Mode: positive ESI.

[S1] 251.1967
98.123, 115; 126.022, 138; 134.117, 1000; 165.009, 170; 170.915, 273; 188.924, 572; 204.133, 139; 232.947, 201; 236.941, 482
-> Ion formula C11H27N2O4+; adduct and structure open. This scan alone may not settle the call. RT = 0.3 min

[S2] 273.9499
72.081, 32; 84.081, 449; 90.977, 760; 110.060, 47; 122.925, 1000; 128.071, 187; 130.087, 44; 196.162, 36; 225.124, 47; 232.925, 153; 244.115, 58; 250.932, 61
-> Reads as inorganic or metal-containing ion. This scan alone may not settle the call. (p = 0.78). RT = 0.2 min

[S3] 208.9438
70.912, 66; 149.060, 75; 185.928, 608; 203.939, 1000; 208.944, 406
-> Reads as inorganic or metal-containing ion. (p = 0.80). RT = 0.1 min

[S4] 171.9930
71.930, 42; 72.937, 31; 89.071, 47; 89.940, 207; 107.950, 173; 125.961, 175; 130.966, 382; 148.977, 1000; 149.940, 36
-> Reads as inorganic or metal-containing ion. (p = 0.80). RT = 0.1 min

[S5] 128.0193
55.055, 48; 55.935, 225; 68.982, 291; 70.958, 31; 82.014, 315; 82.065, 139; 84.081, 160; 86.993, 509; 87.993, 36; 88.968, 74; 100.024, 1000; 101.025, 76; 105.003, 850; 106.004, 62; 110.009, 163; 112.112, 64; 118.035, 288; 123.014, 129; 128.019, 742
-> Probably not a sample metabolite as such: magnesium adduct ion, MgC3H6NO3+. (p = 0.73). RT = 0.2 min

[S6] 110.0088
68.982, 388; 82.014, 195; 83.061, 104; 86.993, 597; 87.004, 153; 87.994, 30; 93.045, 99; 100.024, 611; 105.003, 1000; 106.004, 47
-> Probably not a sample metabolite as such: magnesium adduct ion, MgC3H4NO2+. (p = 0.97). RT = 0.2 min

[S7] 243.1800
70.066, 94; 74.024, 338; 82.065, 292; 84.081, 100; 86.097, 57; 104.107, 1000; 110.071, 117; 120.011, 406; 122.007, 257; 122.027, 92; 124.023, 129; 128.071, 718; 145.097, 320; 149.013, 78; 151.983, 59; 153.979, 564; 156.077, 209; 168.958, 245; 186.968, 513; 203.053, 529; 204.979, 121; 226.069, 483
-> Low-mass fragments fit 145.097 C6H13N2O2+, 128.071 C6H10NO2+, 110.071 C5H8N3+, 104.107 C5H14NO+, 86.097 C5H12N+, 84.081 C5H10N+, 82.065 C5H8N+, 74.024 C2H4NO2+. Often a marker: 104.107 (choline); isomers are possible. No confident formula. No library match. RT = 0.3 min

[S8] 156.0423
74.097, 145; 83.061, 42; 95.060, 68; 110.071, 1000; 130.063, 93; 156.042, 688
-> Reads as inorganic or metal-containing ion. This scan alone may not settle the call. (p = 0.75). RT = 0.2 min

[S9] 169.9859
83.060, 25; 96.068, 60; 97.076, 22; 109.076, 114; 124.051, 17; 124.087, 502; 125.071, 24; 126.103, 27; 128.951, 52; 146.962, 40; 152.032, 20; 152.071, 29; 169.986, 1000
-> Reads as inorganic or metal-containing ion. This scan alone may not settle the call. (p = 0.78). RT = 0.3 min

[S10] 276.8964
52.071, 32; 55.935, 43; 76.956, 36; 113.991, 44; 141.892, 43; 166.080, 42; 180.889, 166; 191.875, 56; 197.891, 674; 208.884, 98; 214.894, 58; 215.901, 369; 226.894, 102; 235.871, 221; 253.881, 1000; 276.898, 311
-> Reads as inorganic or metal-containing ion. (p = 0.80). RT = 0.0 min

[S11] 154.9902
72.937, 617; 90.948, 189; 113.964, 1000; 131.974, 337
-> Reads as inorganic or metal-containing ion. (p = 0.80). RT = 0.1 min

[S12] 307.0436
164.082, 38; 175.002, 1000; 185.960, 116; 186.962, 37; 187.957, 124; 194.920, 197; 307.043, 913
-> [M+K]+ of C10H12N4O5; best candidate, uncertain: Inosine, O=c1nc[nH]c2c1ncn2C1OC(CO)C(O)C1O. This ion alone may not settle the call. (p = 0.67). RT = 0.3 min.
Assigned peaks: m/z 307.043 precursor; m/z 175.002 C5H4KN4O+

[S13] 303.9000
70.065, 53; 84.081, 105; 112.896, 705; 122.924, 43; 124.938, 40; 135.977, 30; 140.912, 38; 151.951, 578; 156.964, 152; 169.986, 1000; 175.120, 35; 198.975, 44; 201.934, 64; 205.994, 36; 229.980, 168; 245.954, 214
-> Reads as inorganic or metal-containing ion. (p = 0.80). RT = 0.2 min

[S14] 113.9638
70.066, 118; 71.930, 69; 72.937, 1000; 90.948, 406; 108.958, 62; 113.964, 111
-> Probably not a sample metabolite as such: iron adduct ion, FeC2H4NO+. (p = 0.97). RT = 0.2 min

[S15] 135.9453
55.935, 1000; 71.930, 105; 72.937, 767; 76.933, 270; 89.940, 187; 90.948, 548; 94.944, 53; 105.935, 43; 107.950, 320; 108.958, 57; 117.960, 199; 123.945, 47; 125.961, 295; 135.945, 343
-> Reads as inorganic or metal-containing ion. (p = 0.80). RT = 0.1 min

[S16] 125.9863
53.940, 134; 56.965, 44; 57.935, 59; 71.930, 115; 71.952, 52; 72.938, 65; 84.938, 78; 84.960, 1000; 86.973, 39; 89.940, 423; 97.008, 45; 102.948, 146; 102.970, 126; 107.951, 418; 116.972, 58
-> Reads as inorganic or metal-containing ion. (p = 0.80). RT = 0.2 min

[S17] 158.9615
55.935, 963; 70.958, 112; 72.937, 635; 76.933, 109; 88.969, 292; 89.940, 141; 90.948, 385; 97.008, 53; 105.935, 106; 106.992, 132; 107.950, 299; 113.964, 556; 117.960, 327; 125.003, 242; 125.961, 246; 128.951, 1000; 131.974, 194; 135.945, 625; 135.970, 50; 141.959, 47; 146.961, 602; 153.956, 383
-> Reads as inorganic or metal-containing ion. (p = 0.80). RT = 0.1 min

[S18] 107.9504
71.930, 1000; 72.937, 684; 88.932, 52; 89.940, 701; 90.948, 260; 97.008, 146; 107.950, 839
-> Reads as inorganic or metal-containing ion. (p = 0.80). RT = 0.1 min

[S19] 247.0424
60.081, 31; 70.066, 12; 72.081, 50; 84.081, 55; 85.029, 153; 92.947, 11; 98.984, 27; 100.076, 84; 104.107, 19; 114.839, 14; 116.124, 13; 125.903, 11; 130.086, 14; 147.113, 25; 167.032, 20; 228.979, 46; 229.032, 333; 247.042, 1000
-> Losses from the precursor: H2O to 229.032. Low-mass fragments fit 85.029 C4H5O2+. Often a marker: 85.029 (the acylcarnitine marker); isomers are possible. No confident formula. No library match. RT = 0.3 min

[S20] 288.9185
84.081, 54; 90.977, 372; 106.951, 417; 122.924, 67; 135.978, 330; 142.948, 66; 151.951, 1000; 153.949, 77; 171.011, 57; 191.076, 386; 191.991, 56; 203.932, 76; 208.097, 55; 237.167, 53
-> Reads as inorganic or metal-containing ion. (p = 0.80). RT = 0.2 min

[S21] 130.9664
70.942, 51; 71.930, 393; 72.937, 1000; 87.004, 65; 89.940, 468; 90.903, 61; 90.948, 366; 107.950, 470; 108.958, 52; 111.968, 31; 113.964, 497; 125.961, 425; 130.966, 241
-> Reads as inorganic or metal-containing ion. (p = 0.80). RT = 0.0 min

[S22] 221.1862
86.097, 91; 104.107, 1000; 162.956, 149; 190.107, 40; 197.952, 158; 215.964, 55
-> Low-mass fragments fit 104.107 C5H14NO+, 86.097 C5H12N+. Often a marker: 104.107 (choline); isomers are possible. Formula candidates: C10H25N2O3+ 0.13. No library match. RT = 0.3 min

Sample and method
Sample origin: Mus musculus
MS platform: Q Exactive
Extract: methanol-water (1:1)
Material: kidney
Sex: female
Method: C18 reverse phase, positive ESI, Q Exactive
Data set: ABX 3D Mouse Plates 17-21
Keywords: Antibiotics, mouse models
Accession: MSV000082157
